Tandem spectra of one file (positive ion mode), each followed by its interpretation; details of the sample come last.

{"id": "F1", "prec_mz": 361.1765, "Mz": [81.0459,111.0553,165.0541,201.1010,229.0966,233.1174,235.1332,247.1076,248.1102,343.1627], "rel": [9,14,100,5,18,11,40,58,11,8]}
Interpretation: Ion formula probably C19H25N2O5+. RT 3.2 min.
Peak formulas, by exact mass: 343.1627 C19H23N2O4+ (H2O lost); 247.1076 C13H15N2O3+; 235.1332 C14H19O3+; 233.1174 C14H17O3+; 229.0966 C13H13N2O2+; 201.1010 C12H13N2O+; 165.0541 C9H9O3+; 111.0553 C5H7N2O+

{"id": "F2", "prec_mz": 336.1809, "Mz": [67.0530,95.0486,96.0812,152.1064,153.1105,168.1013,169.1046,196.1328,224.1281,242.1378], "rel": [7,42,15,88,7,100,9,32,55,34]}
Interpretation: Likely formula C18H25NO5 ([M+H]+, ion C18H26NO5+). RT 3.1 min.
Peak formulas, by exact mass: 242.1378 C12H20NO4+ (C6H6O lost); 224.1281 C12H18NO3+; 196.1328 C11H18NO2+; 168.1013 C9H14NO2+; 152.1064 C9H14NO+; 96.0812 C6H10N+; 95.0486 C6H7O+

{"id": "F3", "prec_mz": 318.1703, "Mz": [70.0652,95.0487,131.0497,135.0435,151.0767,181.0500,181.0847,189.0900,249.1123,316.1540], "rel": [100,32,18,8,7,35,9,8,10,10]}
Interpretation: Ion formula probably C18H24NO4+. RT 3.3 min.
Peak formulas, by exact mass: 249.1123 C14H17O4+ (C4H7N lost); 189.0900 C12H13O2+; 181.0847 C10H13O3+; 181.0500 C9H9O4+; 135.0435 C8H7O2+; 131.0497 C9H7O+; 95.0487 C6H7O+; 70.0652 C4H8N+

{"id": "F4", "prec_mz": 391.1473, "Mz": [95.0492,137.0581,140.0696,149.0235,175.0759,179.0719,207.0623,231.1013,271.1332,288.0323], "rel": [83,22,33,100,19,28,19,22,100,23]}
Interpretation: Fragments with one fitting formula: 95.0492 C6H7O+. RT 3.6 min.

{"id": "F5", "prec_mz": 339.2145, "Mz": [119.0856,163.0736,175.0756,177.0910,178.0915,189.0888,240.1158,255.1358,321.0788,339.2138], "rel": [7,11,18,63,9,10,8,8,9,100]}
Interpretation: Fragments with one fitting formula: 119.0856 C9H11+. RT 3.9 min.

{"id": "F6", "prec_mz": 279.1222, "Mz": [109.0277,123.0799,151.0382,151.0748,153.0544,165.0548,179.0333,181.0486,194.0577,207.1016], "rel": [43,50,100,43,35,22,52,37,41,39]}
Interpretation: Likely formula C15H18O5 ([M+H]+, ion C15H19O5+). RT 3.9 min.
Peak formulas, by exact mass: 207.1016 C12H15O3+ (C3H4O2 lost); 194.0577 C10H10O4+•; 181.0486 C9H9O4+ (C6H10O lost); 179.0333 C9H7O4+; 165.0548 C9H9O3+; 153.0544 C8H9O3+; 151.0748 C9H11O2+; 151.0382 C8H7O3+; 109.0277 C6H5O2+

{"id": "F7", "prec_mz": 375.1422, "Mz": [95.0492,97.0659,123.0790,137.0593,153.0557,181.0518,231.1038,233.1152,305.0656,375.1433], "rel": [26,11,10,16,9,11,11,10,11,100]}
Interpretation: Fragments with one fitting formula: 95.0492 C6H7O+. RT 3.8 min.

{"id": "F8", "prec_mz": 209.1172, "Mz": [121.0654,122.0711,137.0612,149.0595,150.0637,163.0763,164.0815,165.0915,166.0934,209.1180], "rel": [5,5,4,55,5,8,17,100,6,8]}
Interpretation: Likely formula C12H16O3 ([M+H]+, ion C12H17O3+). RT 3.1 min.
Peak formulas, by exact mass: 209.1180 C12H17O3+ (precursor); 165.0915 C10H13O2+ (C2H4O lost); 149.0595 C9H9O2+ (C3H8O lost); 121.0654 C8H9O+ (C4H8O2 lost)

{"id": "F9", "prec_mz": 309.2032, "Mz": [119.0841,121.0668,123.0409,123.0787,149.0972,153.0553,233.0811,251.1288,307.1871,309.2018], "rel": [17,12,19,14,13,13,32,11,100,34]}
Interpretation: Ion formula probably C16H30NaO4+. RT 3.9 min.

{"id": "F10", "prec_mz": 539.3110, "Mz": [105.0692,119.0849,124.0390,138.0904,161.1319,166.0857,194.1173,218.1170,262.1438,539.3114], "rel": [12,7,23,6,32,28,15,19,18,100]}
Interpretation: Fragments with one fitting formula: 161.1319 C12H17+, 119.0849 C9H11+, 105.0692 C8H9+. RT 3.8 min.

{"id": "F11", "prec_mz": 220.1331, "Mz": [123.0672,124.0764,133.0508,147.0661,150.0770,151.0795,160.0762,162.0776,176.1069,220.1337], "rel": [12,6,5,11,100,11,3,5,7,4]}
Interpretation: Ion formula probably C13H18NO2+. This scan alone may not settle the call. Some main peaks are unassigned, so the spectrum may be mixed. RT 2.6 min.

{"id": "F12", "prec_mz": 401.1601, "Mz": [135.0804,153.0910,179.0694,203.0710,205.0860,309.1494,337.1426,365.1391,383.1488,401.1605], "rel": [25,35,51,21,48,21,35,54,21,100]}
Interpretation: Likely formula C22H24O7 ([M+H]+, ion C22H25O7+). RT 3.4 min.
Peak formulas, by exact mass: 401.1605 C22H25O7+ (precursor); 383.1488 C22H23O6+ (H2O lost); 365.1391 C22H21O5+ (2 H2O lost); 337.1426 C21H21O4+ (CH2O2 + H2O lost); 309.1494 C20H21O3+ (C2H4O4 lost); 205.0860 C12H13O3+; 203.0710 C12H11O3+; 179.0694 C10H11O3+; 153.0910 C9H13O2+; 135.0804 C9H11O+

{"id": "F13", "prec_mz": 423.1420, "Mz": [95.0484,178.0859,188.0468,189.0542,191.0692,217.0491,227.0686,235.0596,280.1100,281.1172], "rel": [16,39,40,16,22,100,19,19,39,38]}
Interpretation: Ion formula probably C22H24NaO7+. Another ion of the same compound would help confirm this. RT 3.5 min.
Peak formulas, by exact mass: 281.1172 C18H17O3+; 280.1100 C18H16O3+•; 235.0596 C12H11O5+; 217.0491 C12H9O4+; 191.0692 C11H11O3+; 189.0542 C11H9O3+; 188.0468 C11H8O3+•; 95.0484 C6H7O+

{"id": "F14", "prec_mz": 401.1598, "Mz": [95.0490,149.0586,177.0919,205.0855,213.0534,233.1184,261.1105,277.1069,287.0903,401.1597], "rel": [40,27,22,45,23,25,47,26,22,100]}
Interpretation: Likely formula C22H24O7 ([M+H]+, ion C22H25O7+). RT 3.9 min.
Peak formulas, by exact mass: 401.1597 C22H25O7+ (precursor); 287.0903 C16H15O5+; 277.1069 C15H17O5+; 261.1105 C15H17O4+; 213.0534 C13H9O3+; 205.0855 C12H13O3+; 149.0586 C9H9O2+; 95.0490 C6H7O+

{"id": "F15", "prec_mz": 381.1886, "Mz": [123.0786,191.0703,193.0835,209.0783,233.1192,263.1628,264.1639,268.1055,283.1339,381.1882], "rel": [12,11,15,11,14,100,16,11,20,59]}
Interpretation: Ion formula probably C18H30NaO7+. RT 3.7 min.
Peak formulas, by exact mass: 381.1882 C18H30NaO7+ (precursor); 263.1628 C16H23O3+; 209.0783 C9H14NaO4+; 193.0835 C9H14NaO3+; 191.0703 C11H11O3+

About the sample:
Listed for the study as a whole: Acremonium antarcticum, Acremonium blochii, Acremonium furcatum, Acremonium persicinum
Acquired on: impact HD
Preparation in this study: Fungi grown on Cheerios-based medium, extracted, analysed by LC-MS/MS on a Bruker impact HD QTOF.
Medium: Cheerios-based medium
Method: LC-MS/MS, Bruker impact HD
Title: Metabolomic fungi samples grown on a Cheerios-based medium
Tags: Metabolomic, fungi, Microbes, Cheerios
